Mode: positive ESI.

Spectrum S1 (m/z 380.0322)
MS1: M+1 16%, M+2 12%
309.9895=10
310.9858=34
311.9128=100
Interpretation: Likely inorganic or metal-containing ion. This scan alone may not settle the call. RT = 31.4 min Energy setting: 35.

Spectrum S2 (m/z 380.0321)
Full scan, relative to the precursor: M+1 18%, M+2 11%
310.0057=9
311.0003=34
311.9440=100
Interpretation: Likely inorganic or metal-containing ion. This scan alone may not settle the call. RT = 31.4 min Energy setting: 35.

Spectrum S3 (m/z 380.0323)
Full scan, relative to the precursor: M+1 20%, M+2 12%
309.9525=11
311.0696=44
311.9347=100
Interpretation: Likely inorganic or metal-containing ion. This scan alone may not settle the call. RT = 31.5 min Energy setting: 35.

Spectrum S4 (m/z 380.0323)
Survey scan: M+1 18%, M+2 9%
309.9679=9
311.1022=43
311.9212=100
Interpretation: Likely inorganic or metal-containing ion. This scan alone may not settle the call. RT = 31.5 min Energy setting: 35.

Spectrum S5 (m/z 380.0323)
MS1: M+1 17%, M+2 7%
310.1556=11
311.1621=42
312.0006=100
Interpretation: Likely inorganic or metal-containing ion. This scan alone may not settle the call. RT = 31.5 min Energy setting: 35.

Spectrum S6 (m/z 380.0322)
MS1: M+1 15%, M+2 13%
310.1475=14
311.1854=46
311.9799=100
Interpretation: Likely inorganic or metal-containing ion. This scan alone may not settle the call. RT = 31.6 min Energy setting: 35.

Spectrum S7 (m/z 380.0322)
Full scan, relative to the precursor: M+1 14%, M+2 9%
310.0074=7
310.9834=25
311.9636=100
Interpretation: Likely inorganic or metal-containing ion. This scan alone may not settle the call. RT = 31.6 min Energy setting: 35.

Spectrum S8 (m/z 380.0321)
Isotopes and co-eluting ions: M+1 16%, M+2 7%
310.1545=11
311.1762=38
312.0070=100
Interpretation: Likely inorganic or metal-containing ion. This scan alone may not settle the call. RT = 31.6 min Energy setting: 35.

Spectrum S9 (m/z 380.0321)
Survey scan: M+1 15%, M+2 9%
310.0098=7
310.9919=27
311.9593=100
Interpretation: Likely inorganic or metal-containing ion. This scan alone may not settle the call. RT = 31.6 min Energy setting: 35.

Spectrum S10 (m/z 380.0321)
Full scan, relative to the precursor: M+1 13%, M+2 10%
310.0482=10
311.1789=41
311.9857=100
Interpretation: Likely inorganic or metal-containing ion. This scan alone may not settle the call. RT = 31.7 min Energy setting: 35.

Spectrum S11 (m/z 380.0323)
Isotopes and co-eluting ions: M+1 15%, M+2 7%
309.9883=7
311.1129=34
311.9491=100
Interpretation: Likely inorganic or metal-containing ion. This scan alone may not settle the call. RT = 31.7 min Energy setting: 35.

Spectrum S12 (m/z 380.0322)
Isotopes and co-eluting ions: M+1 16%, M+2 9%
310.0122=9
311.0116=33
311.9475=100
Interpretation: Likely inorganic or metal-containing ion. This scan alone may not settle the call. RT = 31.7 min Energy setting: 35.

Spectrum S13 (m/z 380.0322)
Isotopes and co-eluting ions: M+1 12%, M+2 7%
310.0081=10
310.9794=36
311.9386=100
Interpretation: Likely inorganic or metal-containing ion. This scan alone may not settle the call. RT = 31.8 min Energy setting: 35.

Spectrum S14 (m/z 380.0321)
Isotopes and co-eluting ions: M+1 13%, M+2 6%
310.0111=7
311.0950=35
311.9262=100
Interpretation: Likely inorganic or metal-containing ion. This scan alone may not settle the call. RT = 31.8 min Energy setting: 35.

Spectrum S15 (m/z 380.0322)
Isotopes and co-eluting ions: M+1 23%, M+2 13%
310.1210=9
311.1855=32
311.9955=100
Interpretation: Likely inorganic or metal-containing ion. This scan alone may not settle the call. RT = 31.8 min Energy setting: 35.

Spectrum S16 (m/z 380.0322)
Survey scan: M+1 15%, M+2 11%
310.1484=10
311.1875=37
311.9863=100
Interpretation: Likely inorganic or metal-containing ion. This scan alone may not settle the call. RT = 31.9 min Energy setting: 35.

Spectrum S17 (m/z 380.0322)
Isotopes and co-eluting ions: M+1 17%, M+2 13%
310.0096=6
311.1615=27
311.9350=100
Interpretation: Likely inorganic or metal-containing ion. This scan alone may not settle the call. RT = 31.9 min Energy setting: 35.

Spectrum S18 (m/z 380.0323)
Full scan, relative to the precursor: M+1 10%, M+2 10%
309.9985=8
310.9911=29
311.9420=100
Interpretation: Likely inorganic or metal-containing ion. This scan alone may not settle the call. RT = 31.9 min Energy setting: 35.

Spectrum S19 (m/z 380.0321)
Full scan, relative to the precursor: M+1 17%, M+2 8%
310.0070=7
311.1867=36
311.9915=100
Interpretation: Likely inorganic or metal-containing ion. This scan alone may not settle the call. RT = 31.9 min Energy setting: 35.

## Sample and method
Source given for the study: Spinacia oleracea
Mass spectrometer: LTQ-FT (Thermo Fisher Scientific)
Sample metadata: tissue: leaf; cultivar: Wasesaradaakari; organism: Spinacia oleracea; treatment: UV cut film
Accession: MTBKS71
